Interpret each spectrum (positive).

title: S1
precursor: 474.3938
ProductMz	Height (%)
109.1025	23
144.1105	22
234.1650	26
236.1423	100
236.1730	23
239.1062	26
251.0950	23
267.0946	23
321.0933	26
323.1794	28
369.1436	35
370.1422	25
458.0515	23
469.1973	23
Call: Best ion formula, uncertain: C30H52NO3+. RT = 6.4 min

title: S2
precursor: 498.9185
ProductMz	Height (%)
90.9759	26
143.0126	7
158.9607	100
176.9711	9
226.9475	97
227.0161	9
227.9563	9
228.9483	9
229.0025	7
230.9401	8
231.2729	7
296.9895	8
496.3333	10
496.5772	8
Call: Reads as inorganic or metal-containing ion. RT = 9.8 min

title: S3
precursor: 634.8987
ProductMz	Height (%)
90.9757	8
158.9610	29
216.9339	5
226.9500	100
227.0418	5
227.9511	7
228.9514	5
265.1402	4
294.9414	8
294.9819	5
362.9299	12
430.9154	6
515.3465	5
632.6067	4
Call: Reads as inorganic or metal-containing ion. RT = 9.9 min

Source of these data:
Organism listed for the study: Scleractinia
Acquired on: maXis
Preparation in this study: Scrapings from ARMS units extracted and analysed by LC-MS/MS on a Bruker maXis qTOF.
Material: ARMS unit scrapings
Method: maXis qTOF LC-MS
Setting: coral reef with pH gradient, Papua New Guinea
Title: Papua New Guinea pH gradient ARMS
